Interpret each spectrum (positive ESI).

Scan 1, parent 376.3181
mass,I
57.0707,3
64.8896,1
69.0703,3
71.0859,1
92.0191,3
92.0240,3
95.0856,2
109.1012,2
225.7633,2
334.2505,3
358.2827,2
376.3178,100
Composition C22H43NNaO2+; not identified further. This ion alone may not settle the call. RT = 4.7 min.
Annotated peaks: 376.3178 = C22H43NNaO2+ (precursor); 109.1012 = C8H13+; 95.0856 = C7H11+; 71.0859 = C5H11+; 69.0703 = C5H9+; 57.0707 = C4H9+

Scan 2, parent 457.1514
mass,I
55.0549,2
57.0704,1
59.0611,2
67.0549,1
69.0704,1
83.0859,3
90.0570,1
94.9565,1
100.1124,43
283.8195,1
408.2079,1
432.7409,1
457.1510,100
Tentative composition C19H32NaO7P2+. This ion alone may not settle the call. RT = 4.7 min

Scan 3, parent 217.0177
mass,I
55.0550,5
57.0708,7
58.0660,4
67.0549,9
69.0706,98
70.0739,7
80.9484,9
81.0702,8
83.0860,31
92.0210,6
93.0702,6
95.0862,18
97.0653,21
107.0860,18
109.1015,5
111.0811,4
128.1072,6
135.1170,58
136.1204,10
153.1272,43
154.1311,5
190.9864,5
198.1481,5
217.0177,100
Small ions: 97.0653 C6H9O+, 93.0702 C7H9+, 81.0702 C6H9+, 67.0549 C5H7+. RT = 4.7 min

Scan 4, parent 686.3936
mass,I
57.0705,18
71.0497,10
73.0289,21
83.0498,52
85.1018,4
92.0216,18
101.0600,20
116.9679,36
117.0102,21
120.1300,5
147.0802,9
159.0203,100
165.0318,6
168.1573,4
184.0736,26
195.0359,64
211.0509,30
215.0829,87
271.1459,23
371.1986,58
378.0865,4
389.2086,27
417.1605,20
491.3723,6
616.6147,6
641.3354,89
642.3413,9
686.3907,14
Small ions: 101.0600 C5H9O2+, 83.0498 C5H7O+, 73.0289 C3H5O2+, 71.0497 C4H7O+, 57.0705 C4H9+. RT = 4.7 min

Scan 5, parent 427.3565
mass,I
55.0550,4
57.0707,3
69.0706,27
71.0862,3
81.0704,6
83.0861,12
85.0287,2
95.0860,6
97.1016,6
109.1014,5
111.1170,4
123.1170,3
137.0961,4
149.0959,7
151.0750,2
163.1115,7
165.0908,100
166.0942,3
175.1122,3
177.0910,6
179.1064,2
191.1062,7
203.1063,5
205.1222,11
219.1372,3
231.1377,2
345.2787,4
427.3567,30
Tentatively CC(C)=CCCC(C)=CCCC(C)CCCC1(C)CCc2c(C)c(O)c(C)c(C)c2O1 or a related isomer (C29H46O2, [M+H]+). RT = 4.7 min.
Annotated peaks: 427.3567 = C29H47O2+ (precursor); 205.1222 = C13H17O2+; 203.1063 = C13H15O2+; 177.0910 = C11H13O2+; 165.0908 = C10H13O2+; 163.1115 = C11H15O+; 149.0959 = C10H13O+; 111.1170 = C8H15+; 109.1014 = C8H13+; 97.1016 = C7H13+; 95.0860 = C7H11+; 83.0861 = C6H11+; 81.0704 = C6H9+; 69.0706 = C5H9+
Ranked candidates for C29H46O2 [M+H]+: CC(C)=CCCC(C)=CCCC(C)CCCC1(C)CCc2c(C)c(O)c(C)c(C)c2O1, p=0.42; something else, p=0.58

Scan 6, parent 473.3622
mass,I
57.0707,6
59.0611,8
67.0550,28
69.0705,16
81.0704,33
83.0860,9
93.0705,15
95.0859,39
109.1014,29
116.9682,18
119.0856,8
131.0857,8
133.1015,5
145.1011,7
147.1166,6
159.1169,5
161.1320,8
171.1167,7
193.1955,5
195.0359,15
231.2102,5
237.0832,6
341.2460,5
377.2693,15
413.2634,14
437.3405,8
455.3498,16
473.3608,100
Ranked ion formulas (unconfirmed): C30H49O4+ (score 0.94, explains 57%). Assuming C30H49O4+: fragments: 377.2693 C23H37O4+, 193.1955 C14H25+, 171.1167 C13H15+, 161.1320 C12H17+, 159.1169 C12H15+, 147.1166 C11H15+, 145.1011 C11H13+, 133.1015 C10H13+, 131.0857 C10H11+, 119.0856 C9H11+, 109.1014 C8H13+, 95.0859 C7H11+, 93.0705 C7H9+, 83.0860 C6H11+, 81.0704 C6H9+, 69.0705 C5H9+, 67.0550 C5H7+, 57.0707 C4H9+. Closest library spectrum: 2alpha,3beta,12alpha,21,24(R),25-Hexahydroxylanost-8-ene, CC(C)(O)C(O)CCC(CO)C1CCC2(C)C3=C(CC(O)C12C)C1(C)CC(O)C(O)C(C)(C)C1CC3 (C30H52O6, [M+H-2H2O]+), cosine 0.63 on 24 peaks; too weak to name it. RT = 4.7 min

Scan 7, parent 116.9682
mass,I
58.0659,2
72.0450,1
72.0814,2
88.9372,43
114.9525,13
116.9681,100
Reads as inorganic or metal-containing ion. RT = 4.7 min

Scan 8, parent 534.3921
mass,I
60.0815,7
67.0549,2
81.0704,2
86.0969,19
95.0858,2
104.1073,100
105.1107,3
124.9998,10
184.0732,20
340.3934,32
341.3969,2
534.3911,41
Probably LPC O-20:2, C28H56NO6P, as [M+H]+. RT = 4.7 min.
Annotated peaks: 534.3911 = C28H57NO6P+ (precursor); 184.0732 = C5H15NO4P+; 124.9998 = C2H6O4P+; 104.1073 = C5H14NO+; 86.0969 = C5H12N+; 60.0815 = C3H10N+

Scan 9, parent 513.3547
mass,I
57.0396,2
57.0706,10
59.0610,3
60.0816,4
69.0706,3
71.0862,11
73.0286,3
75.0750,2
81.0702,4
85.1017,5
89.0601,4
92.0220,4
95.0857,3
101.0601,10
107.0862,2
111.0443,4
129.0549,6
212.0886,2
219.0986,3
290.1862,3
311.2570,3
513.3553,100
Tentative composition C30H50NaO5+. This ion alone may not settle the call. RT = 4.7 min.
Annotated peaks: 513.3553 = C30H50NaO5+ (precursor); 311.2570 = C17H36NaO3+; 129.0549 = C6H9O3+; 111.0443 = C6H7O2+; 107.0862 = C8H11+; 101.0601 = C5H9O2+; 95.0857 = C7H11+; 85.1017 = C6H13+; 81.0702 = C6H9+; 73.0286 = C3H5O2+; 71.0862 = C5H11+; 69.0706 = C5H9+; 57.0706 = C4H9+

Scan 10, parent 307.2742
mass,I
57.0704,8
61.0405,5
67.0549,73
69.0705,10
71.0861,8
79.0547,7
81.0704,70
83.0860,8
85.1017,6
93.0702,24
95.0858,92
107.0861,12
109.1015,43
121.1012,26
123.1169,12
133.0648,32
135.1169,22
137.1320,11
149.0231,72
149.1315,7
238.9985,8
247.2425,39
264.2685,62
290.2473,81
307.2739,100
Tentatively [(9Z,12Z,15Z)-octadeca-9,12,15-trienyl]urea, CCC=CCC=CCC=CCCCCCCCCNC(N)=O or a related isomer (C19H34N2O, [M+H]+). RT = 4.7 min.
Annotated peaks: 307.2739 = C19H35N2O+ (precursor); 264.2685 = C18H34N+; 247.2425 = C18H31+; 137.1320 = C10H17+; 135.1169 = C10H15+; 133.0648 = C9H9O+; 123.1169 = C9H15+; 121.1012 = C9H13+; 109.1015 = C8H13+; 107.0861 = C8H11+; 95.0858 = C7H11+; 93.0702 = C7H9+; 85.1017 = C6H13+; 83.0860 = C6H11+; 81.0704 = C6H9+; 79.0547 = C6H7+; 71.0861 = C5H11+; 69.0705 = C5H9+; 67.0549 = C5H7+; 57.0704 = C4H9+
Ranked candidates for C19H34N2O [M+H]+: [(9Z,12Z,15Z)-octadeca-9,12,15-trienyl]urea, CCC=CCC=CCC=CCCCCCCCCNC(N)=O, p=0.61; something else, p=0.39

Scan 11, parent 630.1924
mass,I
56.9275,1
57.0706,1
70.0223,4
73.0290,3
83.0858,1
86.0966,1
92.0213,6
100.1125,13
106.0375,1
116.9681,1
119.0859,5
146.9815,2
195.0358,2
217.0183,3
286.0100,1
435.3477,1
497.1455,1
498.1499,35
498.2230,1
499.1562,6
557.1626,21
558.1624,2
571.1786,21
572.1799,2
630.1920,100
Small ions: 119.0859 C9H11+, 100.1125 C6H14N+, 73.0290 C3H5O2+. RT = 4.8 min

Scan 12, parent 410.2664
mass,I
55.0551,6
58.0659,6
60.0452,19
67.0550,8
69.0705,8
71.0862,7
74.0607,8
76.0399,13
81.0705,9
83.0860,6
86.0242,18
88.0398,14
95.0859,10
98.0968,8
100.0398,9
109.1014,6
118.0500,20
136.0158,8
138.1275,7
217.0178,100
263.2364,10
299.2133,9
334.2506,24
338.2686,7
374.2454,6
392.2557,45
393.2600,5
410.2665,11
Small ions: 118.0500 C4H8NO3+, 109.1014 C8H13+, 100.0398 C4H6NO2+, 98.0968 C6H12N+, 95.0859 C7H11+, 88.0398 C3H6NO2+, 86.0242 C3H4NO2+, 83.0860 C6H11+, 81.0705 C6H9+, 76.0399 C2H6NO2+, 74.0607 C3H8NO+, 71.0862 C5H11+, 69.0705 C5H9+. RT = 4.8 min

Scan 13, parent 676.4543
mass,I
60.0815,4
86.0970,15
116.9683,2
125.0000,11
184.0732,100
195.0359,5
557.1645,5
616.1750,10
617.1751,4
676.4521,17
Tentative composition C35H67NO9P+. RT = 4.8 min.
Annotated peaks: 676.4521 = C35H67NO9P+ (precursor); 184.0732 = C5H15NO4P+; 125.0000 = C2H6O4P+; 86.0970 = C5H12N+; 60.0815 = C3H10N+

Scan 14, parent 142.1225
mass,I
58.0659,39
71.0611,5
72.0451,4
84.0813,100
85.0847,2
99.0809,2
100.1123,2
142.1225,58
Likely formula C8H15NO ([M+H]+, ion C8H16NO+). RT = 4.8 min.
Annotated peaks: 142.1225 = C8H16NO+ (precursor); 84.0813 = C5H10N+; 58.0659 = C3H8N+

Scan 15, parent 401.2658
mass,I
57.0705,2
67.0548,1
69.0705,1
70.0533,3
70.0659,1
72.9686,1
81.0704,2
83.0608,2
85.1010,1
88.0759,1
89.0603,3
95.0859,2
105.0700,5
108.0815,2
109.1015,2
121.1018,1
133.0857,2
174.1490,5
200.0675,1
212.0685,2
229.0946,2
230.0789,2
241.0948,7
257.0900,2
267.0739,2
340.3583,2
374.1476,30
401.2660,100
Composition C23H38NaO4+; not identified further. This ion alone may not settle the call. RT = 4.8 min

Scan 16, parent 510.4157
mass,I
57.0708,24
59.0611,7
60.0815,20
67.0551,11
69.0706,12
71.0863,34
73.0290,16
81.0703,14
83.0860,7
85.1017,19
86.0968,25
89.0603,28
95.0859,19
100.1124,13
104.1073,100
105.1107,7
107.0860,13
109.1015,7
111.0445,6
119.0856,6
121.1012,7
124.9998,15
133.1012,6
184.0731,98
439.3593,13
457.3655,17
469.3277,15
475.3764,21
Small ions: 133.1012 C10H13+, 121.1012 C9H13+, 119.0856 C9H11+, 111.0445 C6H7O2+, 109.1015 C8H13+, 107.0860 C8H11+, 104.1073 C5H14NO+, 100.1124 C6H14N+, 95.0859 C7H11+, 89.0603 C4H9O2+, 86.0968 C5H12N+, 85.1017 C6H13+, 83.0860 C6H11+, 81.0703 C6H9+, 73.0290 C3H5O2+, 69.0706 C5H9+. RT = 4.8 min

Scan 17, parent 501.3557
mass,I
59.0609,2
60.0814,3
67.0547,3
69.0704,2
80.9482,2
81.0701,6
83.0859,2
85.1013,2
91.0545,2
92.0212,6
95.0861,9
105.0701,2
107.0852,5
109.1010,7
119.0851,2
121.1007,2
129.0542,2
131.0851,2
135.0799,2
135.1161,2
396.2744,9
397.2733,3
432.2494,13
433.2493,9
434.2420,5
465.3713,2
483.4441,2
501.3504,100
Small ions: 109.1010 C8H13+, 105.0701 C8H9+, 95.0861 C7H11+, 91.0545 C7H7+, 85.1013 C6H13+, 83.0859 C6H11+, 81.0701 C6H9+, 69.0704 C5H9+, 67.0547 C5H7+, 60.0814 C3H10N+, 59.0609 C2H7N2+. RT = 4.8 min

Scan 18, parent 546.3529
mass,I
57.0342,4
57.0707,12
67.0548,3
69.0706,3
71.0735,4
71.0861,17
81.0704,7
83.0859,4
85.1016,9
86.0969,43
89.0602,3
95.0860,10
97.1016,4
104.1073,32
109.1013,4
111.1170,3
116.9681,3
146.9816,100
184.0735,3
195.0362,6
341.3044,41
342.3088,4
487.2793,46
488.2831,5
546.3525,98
Likely formula C26H54NO7P ([M+Na]+, ion C26H54NNaO7P+). RT = 4.8 min.
Annotated peaks: 546.3525 = C26H54NNaO7P+ (precursor); 146.9816 = C2H5NaO4P+; 109.1013 = C8H13+; 104.1073 = C5H14NO+; 95.0860 = C7H11+; 86.0969 = C5H12N+; 85.1016 = C6H13+; 83.0859 = C6H11+; 81.0704 = C6H9+; 71.0861 = C5H11+; 57.0707 = C4H9+; 57.0342 = C3H5O+

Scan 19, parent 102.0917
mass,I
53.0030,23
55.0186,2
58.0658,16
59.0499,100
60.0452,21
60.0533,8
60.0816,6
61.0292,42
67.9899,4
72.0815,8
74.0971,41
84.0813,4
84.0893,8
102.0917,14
Tentative composition C5H12NO+. Possibly formed in the source. RT = 4.8 min.
Annotated peaks: 102.0917 = C5H12NO+ (precursor); 74.0971 = C4H12N+; 72.0815 = C4H10N+; 60.0816 = C3H10N+; 60.0452 = C2H6NO+; 59.0499 = C3H7O+; 58.0658 = C3H8N+

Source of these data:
Source: Homo sapiens
MS platform: Q-Exactive MS
Study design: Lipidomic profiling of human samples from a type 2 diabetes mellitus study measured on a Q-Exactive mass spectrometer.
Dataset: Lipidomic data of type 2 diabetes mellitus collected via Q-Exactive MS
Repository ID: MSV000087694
